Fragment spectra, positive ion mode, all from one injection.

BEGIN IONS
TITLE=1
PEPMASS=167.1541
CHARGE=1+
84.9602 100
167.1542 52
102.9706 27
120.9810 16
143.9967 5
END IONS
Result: Ion formula probably C10H19N2+. This spectrum alone may not be enough to confirm it. Much of the strong signal is not assigned to this ion. Elutes at 0.5 min.

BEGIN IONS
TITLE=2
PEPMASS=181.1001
146.0631 100 C6H12NOS+ loss of H2O + NH3
164.0736 77 C6H14NO2S+ loss of NH3
181.1002 21 C6H17N2O2S+ (precursor)
145.0791 20 C6H13N2S+ loss of 2 H2O
117.0548 17
111.9686 11
96.9955 11
120.0477 9 C4H10NOS+ loss of C2H7NO
163.0892 4
99.0445 4 C5H7O2+ loss of CH10N2S
END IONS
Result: Ion formula probably C6H17N2O2S+. This spectrum alone may not be enough to confirm it. Confidence 0.76. Elutes at 0.5 min.

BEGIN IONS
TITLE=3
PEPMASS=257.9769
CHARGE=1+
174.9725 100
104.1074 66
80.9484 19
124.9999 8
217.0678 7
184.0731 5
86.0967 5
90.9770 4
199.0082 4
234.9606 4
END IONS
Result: Likely inorganic or metal-containing ion. A better scan would help confirm this. Confidence 0.78. Elutes at 0.6 min.

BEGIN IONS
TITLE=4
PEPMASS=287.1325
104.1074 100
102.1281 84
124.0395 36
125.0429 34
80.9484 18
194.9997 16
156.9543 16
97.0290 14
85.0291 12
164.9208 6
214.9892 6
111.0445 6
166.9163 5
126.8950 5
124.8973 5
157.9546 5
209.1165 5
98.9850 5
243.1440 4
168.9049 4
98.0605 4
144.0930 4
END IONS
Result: By mass alone: 111.0445 C6H7O2+, 104.1074 C5H14NO+, 97.0290 C5H5O2+, 85.0291 C4H5O2+. Often a marker: 104.1074 (choline); isomers are possible. Elutes at 0.6 min.

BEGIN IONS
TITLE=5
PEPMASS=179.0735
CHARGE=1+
75.0447 100 C3H7O2+
117.0548 87 C5H9O3+ loss of C2H6S
179.0723 35 C7H15O3S+ (precursor)
161.0960 31
136.0882 9
99.0445 9 C5H7O2+ loss of C2H8OS
85.0290 4 C4H5O2+ loss of C3H10OS
END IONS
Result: Likely formula C7H15O3S ([M]+, ion C7H15O3S+). Confidence 0.90. Elutes at 0.6 min.
Chance of each structure for C7H15O3S [M]+: 10% (4-carboxy-3-hydroxybutyl)-dimethylsulfanium, C[S+](C)CCC(O)CC(=O)O; 7% COC(=O)C(O)CC[S+](C)C (in silico); 4% COC(=O)CC(O)C[S+](C)C (in silico); 79% something else

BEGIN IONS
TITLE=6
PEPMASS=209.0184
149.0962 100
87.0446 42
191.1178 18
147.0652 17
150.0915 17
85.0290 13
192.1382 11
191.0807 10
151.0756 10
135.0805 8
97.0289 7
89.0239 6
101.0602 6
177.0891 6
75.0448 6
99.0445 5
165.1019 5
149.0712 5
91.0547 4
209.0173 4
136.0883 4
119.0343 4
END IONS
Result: By mass alone: 89.0239 C3H5O3+, 85.0290 C4H5O2+. Elutes at 0.6 min.

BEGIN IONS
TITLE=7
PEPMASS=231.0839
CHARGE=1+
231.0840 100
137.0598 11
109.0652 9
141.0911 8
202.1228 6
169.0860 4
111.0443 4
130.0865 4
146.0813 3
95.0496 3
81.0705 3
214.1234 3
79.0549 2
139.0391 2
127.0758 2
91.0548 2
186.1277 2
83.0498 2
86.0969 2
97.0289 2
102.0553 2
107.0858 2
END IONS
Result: By mass alone: 107.0858 C8H11+, 102.0553 C4H8NO2+, 95.0496 C6H7O+, 91.0548 C7H7+, 81.0705 C6H9+, 79.0549 C6H7+. Often a marker: 91.0548 (benzyl or tropylium); isomers are possible. Elutes at 0.6 min.

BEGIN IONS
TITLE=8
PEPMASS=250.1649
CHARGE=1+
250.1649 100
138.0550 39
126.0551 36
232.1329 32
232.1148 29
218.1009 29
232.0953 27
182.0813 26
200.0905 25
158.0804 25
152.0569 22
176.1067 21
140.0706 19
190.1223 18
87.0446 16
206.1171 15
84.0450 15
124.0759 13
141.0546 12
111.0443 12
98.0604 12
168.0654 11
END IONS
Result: Ion formula probably C11H24NO5+. This spectrum alone may not be enough to confirm it. Elutes at 0.6 min.

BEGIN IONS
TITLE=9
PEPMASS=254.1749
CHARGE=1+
254.1755 100 C14H24NO3+ (precursor)
127.0392 10 C6H7O3+
236.1643 8 C14H22NO2+ loss of H2O
169.0495 5
155.0341 5
218.1538 3 C14H20NO+ loss of 2 H2O
236.1276 3
187.0602 2
194.1166 2
180.1383 2 C11H18NO+ loss of C3H6O2
87.0449 2 C4H7O2+
205.0709 2
99.0448 2 C5H7O2+
173.0449 2
85.0290 2 C4H5O2+
141.0547 2 C7H9O3+
97.0289 2 C5H5O2+
222.0762 2
162.0915 2
154.1231 1 C9H16NO+
140.1073 1 C8H14NO+
208.0968 1
END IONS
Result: Ion formula probably C14H24NO3+. This spectrum alone may not be enough to confirm it. Confidence 0.61. Elutes at 0.7 min.

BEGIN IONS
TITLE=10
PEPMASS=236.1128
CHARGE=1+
138.0550 100 C7H8NO2+ loss of C2H10O4
126.0552 65 C6H8NO2+
144.0656 39 C6H10NO3+ loss of C3H8O3
186.0761 25 C8H12NO4+ loss of CH6O2
84.0450 25 C4H6NO+
204.0867 23 C8H14NO5+ loss of CH4O
168.0655 20 C8H10NO3+ loss of CH8O3
98.0605 12 C5H8NO+
96.0449 11 C5H6NO+
97.0289 10 C5H5O2+
END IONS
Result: [M+H]+ of C9H17NO6; probably Methyl 2-acetamido-2-deoxy-glucopyranoside, COC1OC(CO)C(O)C(O)C1NC(C)=O or a near isomer. Likely class: Organooxygen compounds. Confidence 0.78. Elutes at 0.7 min.

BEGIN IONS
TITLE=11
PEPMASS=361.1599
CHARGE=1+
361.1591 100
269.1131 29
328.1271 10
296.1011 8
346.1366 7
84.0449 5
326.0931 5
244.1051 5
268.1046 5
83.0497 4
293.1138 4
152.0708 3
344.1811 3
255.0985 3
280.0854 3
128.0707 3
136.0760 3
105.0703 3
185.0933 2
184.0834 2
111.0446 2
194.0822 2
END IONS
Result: By mass alone: 152.0708 C8H10NO2+, 136.0760 C8H10NO+, 128.0707 C6H10NO2+, 111.0446 C6H7O2+, 105.0703 C8H9+, 84.0449 C4H6NO+, 83.0497 C5H7O+. Often a marker: 84.0449 (glutamate or glutamine fragment); isomers are possible. Elutes at 1.1 min.

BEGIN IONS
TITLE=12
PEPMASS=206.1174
206.1174 100 C12H16NO2+ (precursor)
156.0655 52
114.0552 47 C5H8NO2+ loss of C7H8
118.0864 15 C5H12NO2+ loss of C7H4
99.0444 14 C5H7O2+
97.0288 13 C5H5O2+
126.0550 9 C6H8NO2+ loss of C6H8
174.1125 7
174.0761 6
98.0604 6 C5H8NO+
88.0762 5 C4H10NO+
132.1021 5
96.0447 5 C5H6NO+
188.1067 5 C12H14NO+ loss of H2O
84.0449 5 C4H6NO+
97.0653 4 C6H9O+
113.0600 4 C6H9O2+ loss of C6H7N
86.0605 4 C4H8NO+
75.0447 3 C3H7O2+
128.0709 3 C6H10NO2+ loss of C6H6
111.0443 3 C6H7O2+ loss of C6H9N
112.0759 3 C6H10NO+ loss of C6H6O
END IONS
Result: Ion formula probably C12H16NO2+. Confidence 0.81. Elutes at 1.1 min.

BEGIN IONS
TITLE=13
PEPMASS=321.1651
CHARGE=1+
235.1077 100 C12H15N2O3+ loss of CH10O4
289.1420 86
253.1186 77 C12H17N2O4+ loss of CH8O3
271.1296 77 C12H19N2O5+ loss of CH6O2
193.0974 74 C10H13N2O2+
194.0810 71 C10H12NO3+
138.0551 54 C7H8NO2+
177.0657 53
125.0712 51 C6H9N2O+
152.0707 44 C8H10NO2+
135.0442 42 C8H7O2+
134.0601 37 C8H8NO+
167.0821 33 C8H11N2O2+
303.1325 33 C13H21NO7+•
203.0822 30 C11H11N2O2+
110.0605 28 C6H8NO+
195.0640 28
168.0659 26 C8H10NO3+
303.0984 25
176.0710 25 C10H10NO2+
126.0550 23 C6H8NO2+
84.0449 23 C4H6NO+
END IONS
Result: Likely formula C13H24N2O7 ([M+H]+, ion C13H25N2O7+). Confidence 0.90. Elutes at 1.2 min.

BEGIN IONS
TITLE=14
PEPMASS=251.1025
251.1028 100 C12H15N2O4+ (precursor)
233.0931 25 C12H13N2O3+ loss of H2O
233.1297 17
123.0805 7 C8H11O+
201.0948 7
183.0845 6
101.0600 6 C5H9O2+
189.1021 5 C11H13N2O+ loss of CH2O3
159.0829 5
161.1077 4 C10H13N2+ loss of C2H2O4
219.1095 4
215.1183 4
146.0602 4 C9H8NO+
207.1134 4 C11H15N2O2+ loss of CO2
127.0584 3
234.1117 3
223.1074 3 C11H15N2O3+ loss of CO
205.0984 3 C11H13N2O2+ loss of CH2O2
206.1179 3
127.0391 3 C6H7O3+
188.1069 3
141.0545 3 C7H9O3+
END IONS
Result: Likely formula C12H14N2O4 ([M+H]+, ion C12H15N2O4+). Confidence 0.78. Elutes at 1.6 min.

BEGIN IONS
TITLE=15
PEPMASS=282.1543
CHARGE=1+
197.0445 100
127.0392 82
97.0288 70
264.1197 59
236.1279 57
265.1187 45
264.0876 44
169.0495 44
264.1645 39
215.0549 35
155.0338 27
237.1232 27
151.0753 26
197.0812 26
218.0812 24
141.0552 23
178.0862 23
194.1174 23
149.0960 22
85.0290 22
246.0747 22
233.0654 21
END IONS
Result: Ion formula probably C11H24NO7+. A better scan would help confirm this. Elutes at 1.7 min.

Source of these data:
Source given for the study: environmental samples
MS platform: Q Exactive
Material: seawater dissolved organic matter
Extract: solid-phase extraction, PPL cartridge
Setting: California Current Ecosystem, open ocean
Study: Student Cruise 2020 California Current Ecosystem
